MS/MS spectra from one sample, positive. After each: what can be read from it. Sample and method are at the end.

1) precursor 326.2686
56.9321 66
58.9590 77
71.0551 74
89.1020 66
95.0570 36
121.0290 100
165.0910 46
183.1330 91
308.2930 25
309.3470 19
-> Ion formula C19H36NO3+; adduct and structure open. A better scan would help confirm this. Much of the strong signal is not assigned to this ion. It comes off at 15.3 min.

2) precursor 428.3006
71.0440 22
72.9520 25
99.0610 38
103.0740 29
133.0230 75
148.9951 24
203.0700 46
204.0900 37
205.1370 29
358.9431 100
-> Best ion formula, uncertain: C23H42NO6+. A better scan would help confirm this. Much of the strong signal is not assigned to this ion. It comes off at 15.3 min.

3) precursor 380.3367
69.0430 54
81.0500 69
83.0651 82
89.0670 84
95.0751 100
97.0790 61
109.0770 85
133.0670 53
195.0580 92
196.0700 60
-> Ion formula C20H46NO5+; adduct and structure open. A better scan would help confirm this. Much of the strong signal is not assigned to this ion. It comes off at 15.3 min.

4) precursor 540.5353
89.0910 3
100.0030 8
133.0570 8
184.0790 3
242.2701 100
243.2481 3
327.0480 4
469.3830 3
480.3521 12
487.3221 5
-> Best ion formula, uncertain: C34H70NO3+. Much of the strong signal is not assigned to this ion. It comes off at 15.3 min.

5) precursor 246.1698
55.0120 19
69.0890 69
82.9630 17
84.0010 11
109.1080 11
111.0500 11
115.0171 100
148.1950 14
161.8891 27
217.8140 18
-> Best ion formula, uncertain: C12H24NO4+. Much of the strong signal is not assigned to this ion. It comes off at 15.2 min.

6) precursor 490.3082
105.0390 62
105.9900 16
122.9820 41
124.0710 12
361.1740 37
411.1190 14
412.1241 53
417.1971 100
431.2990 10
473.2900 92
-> Best ion formula, uncertain: C28H45NO4P+. Another ion of the same compound would help confirm this. It comes off at 15.4 min.

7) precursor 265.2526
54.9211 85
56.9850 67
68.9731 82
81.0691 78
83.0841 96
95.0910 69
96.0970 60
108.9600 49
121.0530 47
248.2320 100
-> Best ion formula, uncertain: C18H33O+. Possibly formed in the source. Much of the strong signal is not assigned to this ion. It comes off at 15.4 min.

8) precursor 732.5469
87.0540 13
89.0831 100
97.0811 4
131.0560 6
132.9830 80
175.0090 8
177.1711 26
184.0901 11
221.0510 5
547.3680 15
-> Best ion formula, uncertain: C36H78NO13+. A better scan would help confirm this. It comes off at 15.3 min.

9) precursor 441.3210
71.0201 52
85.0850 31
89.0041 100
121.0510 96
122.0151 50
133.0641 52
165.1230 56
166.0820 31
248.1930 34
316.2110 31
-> Ion formula C25H45O6+; adduct and structure open. A better scan would help confirm this. Much of the strong signal is not assigned to this ion. It comes off at 15.2 min.

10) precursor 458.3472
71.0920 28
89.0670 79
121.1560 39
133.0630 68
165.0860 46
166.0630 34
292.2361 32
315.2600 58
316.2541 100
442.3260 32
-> Ion formula C25H48NO6+; adduct and structure open. A better scan would help confirm this. Much of the strong signal is not assigned to this ion. It comes off at 15.3 min.

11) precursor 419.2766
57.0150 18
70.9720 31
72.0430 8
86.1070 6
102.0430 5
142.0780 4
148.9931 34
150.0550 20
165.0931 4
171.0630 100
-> Best ion formula, uncertain: C23H40NaO5+. Another ion of the same compound would help confirm this. Much of the strong signal is not assigned to this ion. It comes off at 15.4 min.

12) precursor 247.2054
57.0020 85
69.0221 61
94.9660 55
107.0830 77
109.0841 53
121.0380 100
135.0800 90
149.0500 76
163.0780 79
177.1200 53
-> No annotation. It comes off at 15.3 min.

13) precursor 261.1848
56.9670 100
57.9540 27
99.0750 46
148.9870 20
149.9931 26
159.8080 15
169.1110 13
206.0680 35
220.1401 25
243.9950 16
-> Unknown. It comes off at 15.4 min.

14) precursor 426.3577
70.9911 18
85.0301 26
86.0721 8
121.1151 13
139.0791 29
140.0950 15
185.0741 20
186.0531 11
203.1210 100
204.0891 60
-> Best ion formula, uncertain: C25H48NO4+. A better scan would help confirm this. Much of the strong signal is not assigned to this ion. It comes off at 15.4 min.

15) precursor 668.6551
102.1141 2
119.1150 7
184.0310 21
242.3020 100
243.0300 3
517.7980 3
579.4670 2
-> Best ion formula, uncertain: C42H86NO4+. Much of the strong signal is not assigned to this ion. It comes off at 15.3 min.

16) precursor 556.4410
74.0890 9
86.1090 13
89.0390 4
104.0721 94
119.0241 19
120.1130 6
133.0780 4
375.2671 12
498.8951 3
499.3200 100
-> Best ion formula, uncertain: C28H62NO9+. A better scan would help confirm this. Much of the strong signal is not assigned to this ion. It comes off at 15.3 min.

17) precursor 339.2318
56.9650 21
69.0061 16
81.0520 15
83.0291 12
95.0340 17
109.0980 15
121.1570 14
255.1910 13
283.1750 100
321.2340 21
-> Unknown. It comes off at 15.4 min.

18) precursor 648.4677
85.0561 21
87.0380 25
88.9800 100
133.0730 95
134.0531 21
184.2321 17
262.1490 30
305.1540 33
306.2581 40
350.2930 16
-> Ion formula C34H66NO10+; adduct and structure open. A better scan would help confirm this. Much of the strong signal is not assigned to this ion. It comes off at 15.3 min.

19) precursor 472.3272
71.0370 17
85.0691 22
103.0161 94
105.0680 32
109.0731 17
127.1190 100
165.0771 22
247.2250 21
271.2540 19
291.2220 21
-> Ion formula C25H46NO7+; adduct and structure open. A better scan would help confirm this. It comes off at 15.3 min.

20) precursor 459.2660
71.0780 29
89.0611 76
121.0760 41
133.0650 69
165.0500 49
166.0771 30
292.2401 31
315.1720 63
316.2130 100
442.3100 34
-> Unassigned. It comes off at 15.4 min.

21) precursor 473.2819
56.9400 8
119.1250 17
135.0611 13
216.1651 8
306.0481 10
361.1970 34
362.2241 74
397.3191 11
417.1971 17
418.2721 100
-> Best ion formula, uncertain: C28H42O4P+. A better scan would help confirm this. Much of the strong signal is not assigned to this ion. It comes off at 15.4 min.

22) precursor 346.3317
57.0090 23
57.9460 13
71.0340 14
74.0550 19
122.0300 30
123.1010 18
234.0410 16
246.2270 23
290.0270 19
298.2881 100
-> Best ion formula, uncertain: C20H44NO3+. It comes off at 15.3 min.

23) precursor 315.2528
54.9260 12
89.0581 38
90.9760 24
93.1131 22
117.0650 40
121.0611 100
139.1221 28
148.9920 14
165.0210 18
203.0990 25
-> Ion formula C18H35O4+; adduct and structure open. A better scan would help confirm this. Much of the strong signal is not assigned to this ion. It comes off at 15.3 min.

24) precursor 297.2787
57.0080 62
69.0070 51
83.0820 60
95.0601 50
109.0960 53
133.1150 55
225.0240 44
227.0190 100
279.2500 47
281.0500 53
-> Best ion formula, uncertain: C19H37O2+. Much of the strong signal is not assigned to this ion. It comes off at 15.4 min.

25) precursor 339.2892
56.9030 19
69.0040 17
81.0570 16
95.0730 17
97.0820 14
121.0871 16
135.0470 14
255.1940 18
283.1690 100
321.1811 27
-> No confident match or formula. It comes off at 15.3 min.

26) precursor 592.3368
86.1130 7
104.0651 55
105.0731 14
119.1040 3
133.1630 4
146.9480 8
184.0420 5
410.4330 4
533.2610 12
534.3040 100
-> Mass differences fit C3H9N to 533.2610. Best ion formula, uncertain: C30H52NNaO7P+. A better scan would help confirm this. It comes off at 15.3 min.

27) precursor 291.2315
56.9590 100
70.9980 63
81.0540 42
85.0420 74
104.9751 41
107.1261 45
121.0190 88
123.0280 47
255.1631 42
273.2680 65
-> Best ion formula, uncertain: C19H31O2+. A better scan would help confirm this. Much of the strong signal is not assigned to this ion. It comes off at 15.3 min.

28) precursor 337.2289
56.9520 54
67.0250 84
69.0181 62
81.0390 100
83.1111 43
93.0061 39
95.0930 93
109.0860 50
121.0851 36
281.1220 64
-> Unknown. It comes off at 15.3 min.

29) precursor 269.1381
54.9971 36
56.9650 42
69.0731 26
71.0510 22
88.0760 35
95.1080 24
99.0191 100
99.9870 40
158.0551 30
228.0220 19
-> Unknown. It comes off at 15.2 min.

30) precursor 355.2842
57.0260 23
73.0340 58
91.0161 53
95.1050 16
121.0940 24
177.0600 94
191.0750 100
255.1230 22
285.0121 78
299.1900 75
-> Best ion formula, uncertain: C21H39O4+. A better scan would help confirm this. Much of the strong signal is not assigned to this ion. It comes off at 15.3 min.

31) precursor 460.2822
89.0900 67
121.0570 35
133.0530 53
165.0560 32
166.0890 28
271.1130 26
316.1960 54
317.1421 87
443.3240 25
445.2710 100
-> Best ion formula, uncertain: C23H43NO6P+. Another ion of the same compound would help confirm this. It comes off at 15.4 min.

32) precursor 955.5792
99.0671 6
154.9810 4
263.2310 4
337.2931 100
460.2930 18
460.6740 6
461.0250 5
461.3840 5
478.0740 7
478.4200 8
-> Best ion formula, uncertain: C46H89N2O14P2+. Another ion of the same compound would help confirm this. Much of the strong signal is not assigned to this ion. It comes off at 15.4 min.

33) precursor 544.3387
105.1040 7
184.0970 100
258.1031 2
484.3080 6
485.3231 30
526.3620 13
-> Probably LPC 20:4, C28H50NO7P, as [M+H]+. A better scan would help confirm this. It comes off at 15.3 min.

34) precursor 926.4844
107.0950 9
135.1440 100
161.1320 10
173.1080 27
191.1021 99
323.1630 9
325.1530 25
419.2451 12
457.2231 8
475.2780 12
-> Ion formula C57H68NO10+; adduct and structure open. A better scan would help confirm this. Much of the strong signal is not assigned to this ion. It comes off at 15.3 min.

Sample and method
Sample origin: Homo sapiens
Mass spectrometer: Orbitrap Eclipse
Sample: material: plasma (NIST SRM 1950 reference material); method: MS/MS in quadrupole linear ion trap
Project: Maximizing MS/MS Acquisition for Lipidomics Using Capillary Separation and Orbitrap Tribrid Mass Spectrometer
